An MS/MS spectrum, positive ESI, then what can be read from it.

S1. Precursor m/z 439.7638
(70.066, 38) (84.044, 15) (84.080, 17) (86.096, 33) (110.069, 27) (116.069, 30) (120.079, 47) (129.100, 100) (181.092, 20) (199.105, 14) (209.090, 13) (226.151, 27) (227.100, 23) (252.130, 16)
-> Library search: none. No formula scored well. Small ions: 116.069 C5H10NO2+, 86.096 C5H12N+, 84.080 C5H10N+, 84.044 C4H6NO+, 70.066 C4H8N+. Eluted at 224 s.

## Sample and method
Source given for the study: food metagenome
Instrument: maXis
Material: spiced, cooked chicken in chicken biryani
Method: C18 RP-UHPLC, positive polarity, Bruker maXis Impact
Extract: ethanol
Data set: GFOP - Food - Plate5 meat
